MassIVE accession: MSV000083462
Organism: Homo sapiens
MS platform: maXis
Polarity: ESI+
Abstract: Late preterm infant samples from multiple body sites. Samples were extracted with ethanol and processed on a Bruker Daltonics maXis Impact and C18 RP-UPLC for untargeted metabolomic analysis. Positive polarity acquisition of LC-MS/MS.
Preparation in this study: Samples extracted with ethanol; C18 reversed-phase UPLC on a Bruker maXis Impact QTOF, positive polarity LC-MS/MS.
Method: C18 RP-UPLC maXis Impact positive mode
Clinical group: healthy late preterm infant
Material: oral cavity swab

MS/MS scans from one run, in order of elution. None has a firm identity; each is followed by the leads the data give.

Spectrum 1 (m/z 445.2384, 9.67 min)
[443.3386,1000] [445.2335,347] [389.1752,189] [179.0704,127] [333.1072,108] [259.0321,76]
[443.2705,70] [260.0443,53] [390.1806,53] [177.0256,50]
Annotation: Best ion formula, uncertain: C20H39NaO7P+.

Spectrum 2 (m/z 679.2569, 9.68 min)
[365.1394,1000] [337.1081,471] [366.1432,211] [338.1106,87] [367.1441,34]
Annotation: Tentative formulas, best first: C31H44NaO15+ (100% of fragment height).

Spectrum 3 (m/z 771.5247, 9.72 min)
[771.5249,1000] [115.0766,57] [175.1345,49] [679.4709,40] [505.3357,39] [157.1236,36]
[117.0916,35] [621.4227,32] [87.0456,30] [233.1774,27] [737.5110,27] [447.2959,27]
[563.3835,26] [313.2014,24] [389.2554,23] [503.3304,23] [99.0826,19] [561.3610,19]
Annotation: Low-mass fragments fit 99.0826 C6H11O+, 87.0456 C4H7O2+.

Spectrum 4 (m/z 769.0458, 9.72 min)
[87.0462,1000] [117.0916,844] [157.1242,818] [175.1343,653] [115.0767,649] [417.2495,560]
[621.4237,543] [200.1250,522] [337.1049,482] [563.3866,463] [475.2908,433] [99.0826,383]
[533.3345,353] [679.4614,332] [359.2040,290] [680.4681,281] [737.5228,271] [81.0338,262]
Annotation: Low-mass fragments fit 99.0826 C6H11O+, 87.0462 C4H7O2+.

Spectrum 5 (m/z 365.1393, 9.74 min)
[365.1393,1000] [C20H22NaO5+ precursor] [243.1004,105] [105.0349,46] [C7H5O+]
Annotation: Best ion formula, uncertain: C20H22NaO5+. A better scan would help confirm this. Confidence 0.89.

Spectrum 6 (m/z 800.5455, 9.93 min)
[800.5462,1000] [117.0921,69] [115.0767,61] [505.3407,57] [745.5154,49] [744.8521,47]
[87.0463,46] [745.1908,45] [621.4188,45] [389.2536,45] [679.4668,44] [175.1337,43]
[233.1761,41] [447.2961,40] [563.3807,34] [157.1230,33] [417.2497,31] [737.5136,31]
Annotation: Low-mass fragments fit 87.0463 C4H7O2+.

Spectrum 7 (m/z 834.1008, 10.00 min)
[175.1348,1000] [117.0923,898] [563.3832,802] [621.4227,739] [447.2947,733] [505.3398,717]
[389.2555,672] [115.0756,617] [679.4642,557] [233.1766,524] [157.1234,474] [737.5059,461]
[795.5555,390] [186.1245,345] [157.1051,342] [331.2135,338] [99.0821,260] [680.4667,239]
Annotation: No confident match or formula.

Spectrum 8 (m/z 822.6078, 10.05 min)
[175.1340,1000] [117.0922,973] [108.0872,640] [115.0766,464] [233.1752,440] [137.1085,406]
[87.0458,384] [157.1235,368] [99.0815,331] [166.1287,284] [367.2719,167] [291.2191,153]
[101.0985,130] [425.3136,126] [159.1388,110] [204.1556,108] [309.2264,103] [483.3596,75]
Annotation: Low-mass fragments fit 137.1085 C8H13N2+, 87.0458 C4H7O2+.

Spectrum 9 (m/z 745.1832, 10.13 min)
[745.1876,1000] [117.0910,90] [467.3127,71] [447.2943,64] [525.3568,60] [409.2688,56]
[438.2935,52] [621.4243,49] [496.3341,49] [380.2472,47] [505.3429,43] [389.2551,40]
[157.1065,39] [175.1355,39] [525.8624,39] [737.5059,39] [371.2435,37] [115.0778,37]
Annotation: Low-mass fragments fit 115.0778 C6H11O2+.

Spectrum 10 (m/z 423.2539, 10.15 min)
[180.9905,1000] [C4H6O6P+] [152.9953,371] [C3H6O5P+] [162.9796,288] [C4H4O5P+] [163.1503,97] [C12H19+] [199.0024,96] [109.1003,89] [C8H13+]
[237.0518,81] [C8H14O6P+] [134.9865,72] [C3H4O4P+] [149.1348,71] [C11H17+] [95.0877,60] [C7H11+] [421.2466,60] [407.3733,60]
[121.1042,54] [173.1356,50] [189.1654,45] [C14H21+] [207.1764,45] [C14H23O+]
Annotation: C20H40O7P+; most likely C20H39O7P as [M+H]+. No structure assigned. A better scan would help confirm this. Confidence 0.85.
Structure candidates for C20H39O7P [M+H]+, most likely first: dibutyl 2-dibutoxyphosphorylbutanedioate, CCCCOC(=O)CC(C(=O)OCCCC)P(=O)(OCCCC)OCCCC 30%; (1,4-dioctoxy-1,4-dioxobutan-2-yl)phosphonic acid, CCCCCCCCOC(=O)CC(C(=O)OCCCCCCCC)P(=O)(O)O 11%; none of these 59%

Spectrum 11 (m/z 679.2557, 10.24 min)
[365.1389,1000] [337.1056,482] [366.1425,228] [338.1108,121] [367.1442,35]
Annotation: Tentative formulas, best first: C40H39O10+ (96% of fragment height); C33H43O15+ (100% of fragment height).

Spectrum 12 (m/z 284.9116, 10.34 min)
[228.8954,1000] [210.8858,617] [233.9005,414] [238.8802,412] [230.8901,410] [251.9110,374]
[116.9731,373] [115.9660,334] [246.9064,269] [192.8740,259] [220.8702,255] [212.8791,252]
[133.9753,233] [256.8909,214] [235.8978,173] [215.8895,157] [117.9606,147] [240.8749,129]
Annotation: Reads as inorganic or metal-containing ion. Confidence 0.80.

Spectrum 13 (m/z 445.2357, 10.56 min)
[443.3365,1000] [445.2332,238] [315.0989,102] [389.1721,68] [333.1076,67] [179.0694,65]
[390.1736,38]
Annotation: Best ion formula, uncertain: C20H39NaO7P+. Some main peaks are unassigned, so the spectrum may be mixed.

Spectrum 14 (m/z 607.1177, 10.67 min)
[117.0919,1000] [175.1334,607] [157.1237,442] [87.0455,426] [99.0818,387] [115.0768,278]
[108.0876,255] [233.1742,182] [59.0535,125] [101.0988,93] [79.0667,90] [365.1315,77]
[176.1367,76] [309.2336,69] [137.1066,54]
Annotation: Low-mass fragments fit 87.0455 C4H7O2+.

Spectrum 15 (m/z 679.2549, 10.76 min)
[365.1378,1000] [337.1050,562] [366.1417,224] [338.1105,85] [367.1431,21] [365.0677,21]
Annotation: Tentative formulas, best first: C40H39O10+ (100% of fragment height).

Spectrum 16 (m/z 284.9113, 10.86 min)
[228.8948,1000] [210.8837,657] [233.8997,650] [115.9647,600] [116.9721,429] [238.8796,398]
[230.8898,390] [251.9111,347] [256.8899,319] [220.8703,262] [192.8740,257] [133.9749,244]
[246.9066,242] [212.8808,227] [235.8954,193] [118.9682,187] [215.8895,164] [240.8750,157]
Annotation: Reads as inorganic or metal-containing ion. Confidence 0.80.

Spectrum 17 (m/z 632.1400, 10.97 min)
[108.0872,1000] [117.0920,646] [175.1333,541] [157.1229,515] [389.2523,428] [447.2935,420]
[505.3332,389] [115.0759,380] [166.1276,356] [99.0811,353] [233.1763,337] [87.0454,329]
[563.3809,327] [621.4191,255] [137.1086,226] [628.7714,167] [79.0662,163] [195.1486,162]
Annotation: Low-mass fragments fit 137.1086 C8H13N2+, 87.0454 C4H7O2+.

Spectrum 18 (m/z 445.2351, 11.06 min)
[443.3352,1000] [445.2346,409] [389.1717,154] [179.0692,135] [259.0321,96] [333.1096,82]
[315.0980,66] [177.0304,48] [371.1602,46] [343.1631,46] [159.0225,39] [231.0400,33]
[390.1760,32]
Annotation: Best ion formula, uncertain: C20H39NaO7P+.

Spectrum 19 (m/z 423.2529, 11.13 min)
[180.9901,1000] [C4H6O6P+] [152.9946,439] [C3H6O5P+] [162.9788,266] [C4H4O5P+] [199.0018,223] [134.9837,115] [C3H4O4P+] [421.2303,102]
[182.9937,52] [237.0533,51] [C8H14O6P+]
Annotation: [M+H]+ of C20H39O7P; best candidate, uncertain: dibutyl 2-dibutoxyphosphorylbutanedioate, CCCCOC(=O)CC(C(=O)OCCCC)P(=O)(OCCCC)OCCCC. A better scan would help confirm this. Confidence 0.57.
Structure candidates for C20H39O7P [M+H]+, most likely first: dibutyl 2-dibutoxyphosphorylbutanedioate, CCCCOC(=O)CC(C(=O)OCCCC)P(=O)(OCCCC)OCCCC 57%; none of these 43%

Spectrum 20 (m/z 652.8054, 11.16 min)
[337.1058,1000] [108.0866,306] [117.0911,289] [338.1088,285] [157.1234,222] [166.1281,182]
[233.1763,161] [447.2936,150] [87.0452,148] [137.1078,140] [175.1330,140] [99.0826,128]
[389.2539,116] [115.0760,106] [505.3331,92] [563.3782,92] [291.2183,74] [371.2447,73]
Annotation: Low-mass fragments fit 99.0826 C6H11O+, 87.0452 C4H7O2+.

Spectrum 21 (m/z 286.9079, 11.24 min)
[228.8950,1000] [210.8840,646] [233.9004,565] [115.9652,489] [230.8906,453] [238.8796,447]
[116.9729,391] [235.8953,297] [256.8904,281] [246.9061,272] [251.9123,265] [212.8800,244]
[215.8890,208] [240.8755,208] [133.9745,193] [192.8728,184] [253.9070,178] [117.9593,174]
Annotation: Reads as inorganic or metal-containing ion. Confidence 0.80.

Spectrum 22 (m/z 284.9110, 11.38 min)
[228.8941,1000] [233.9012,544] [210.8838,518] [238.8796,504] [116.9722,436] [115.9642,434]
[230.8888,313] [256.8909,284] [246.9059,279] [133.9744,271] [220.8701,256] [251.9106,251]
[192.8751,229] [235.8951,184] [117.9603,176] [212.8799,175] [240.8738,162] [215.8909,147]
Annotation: Reads as inorganic or metal-containing ion. Confidence 0.80.

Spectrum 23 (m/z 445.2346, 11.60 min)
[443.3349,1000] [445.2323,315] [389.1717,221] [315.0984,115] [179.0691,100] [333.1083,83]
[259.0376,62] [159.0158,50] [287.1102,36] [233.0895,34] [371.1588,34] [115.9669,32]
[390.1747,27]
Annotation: Best ion formula, uncertain: C20H39NaO7P+. Some main peaks are unassigned, so the spectrum may be mixed.

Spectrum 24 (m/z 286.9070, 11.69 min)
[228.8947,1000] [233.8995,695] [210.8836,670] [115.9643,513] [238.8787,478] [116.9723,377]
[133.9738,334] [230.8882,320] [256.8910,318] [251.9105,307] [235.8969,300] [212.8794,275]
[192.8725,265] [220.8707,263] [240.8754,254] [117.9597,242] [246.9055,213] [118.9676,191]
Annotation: Reads as inorganic or metal-containing ion. Confidence 0.80.

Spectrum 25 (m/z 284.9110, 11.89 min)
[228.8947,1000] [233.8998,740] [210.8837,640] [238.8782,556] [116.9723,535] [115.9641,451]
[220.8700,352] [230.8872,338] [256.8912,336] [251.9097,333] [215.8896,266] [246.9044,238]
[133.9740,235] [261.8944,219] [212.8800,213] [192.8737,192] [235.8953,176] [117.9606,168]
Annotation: Reads as inorganic or metal-containing ion. Confidence 0.80.
